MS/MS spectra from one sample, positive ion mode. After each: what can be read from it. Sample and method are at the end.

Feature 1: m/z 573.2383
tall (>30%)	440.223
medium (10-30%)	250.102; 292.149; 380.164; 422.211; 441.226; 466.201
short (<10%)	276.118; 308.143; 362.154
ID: Ion C33H34FN2O6+, likely [M+H]+ of C33H33FN2O6; structure open. Eluted at 477 s.

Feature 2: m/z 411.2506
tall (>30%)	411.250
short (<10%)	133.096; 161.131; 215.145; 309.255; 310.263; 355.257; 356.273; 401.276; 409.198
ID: Ion formula probably C24H36NaO4+. Eluted at 478 s.

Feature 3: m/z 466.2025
tall (>30%)	306.128 [C20H17FNO+ loss of C7H12O4]; 466.199 [C27H29FNO5+ precursor]
medium (10-30%)	276.081 [C18H11FNO+ loss of C9H18O4]; 362.154
short (<10%)	159.116 [C12H15+]; 277.083; 300.124 [C14H19FNO5+ loss of C13H10]; 307.131; 318.127; 319.124
ID: Ion C27H29FNO5+, likely [M+H]+ of C27H28FNO5; structure open. A better scan would help confirm this. Estimated probability 0.85. Eluted at 479 s.
Candidates, with the chance of each: CC(C)c1c(C(=O)O)c(-c2ccccc2)c(-c2ccc(F)cc2)n1CCC1CC(O)CC(=O)O1 as [M+H]+, p=0.07; CC(C)n1c(CCC2CC(O)CC(=O)O2)c(-c2ccc(F)cc2)c(-c2ccccc2)c1C(=O)O as [M+H]+, p=0.06; CC(C)c1c2c(c(-c3ccc(F)cc3)n1CCC(O)CC(O)CC(=O)O)-c1ccccc1C2=O as [M+H]+ (in silico), p=0.06; CC(C)c1c(C(=O)O)c(-c2ccccc2)c(-c2ccc(F)cc2)n1CCC(O)CC(O)CC(=O)O as [M+H-H2O]+, p=0.03; other, p=0.78

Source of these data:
Listed for the study as a whole: Homo sapiens, Rattus norvegicus
Acquired on: maXis
Preparation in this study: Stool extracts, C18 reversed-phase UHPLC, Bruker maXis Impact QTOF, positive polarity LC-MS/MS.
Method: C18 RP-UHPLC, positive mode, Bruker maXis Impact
Material: stool
Title: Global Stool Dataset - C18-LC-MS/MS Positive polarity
Keywords: Stool
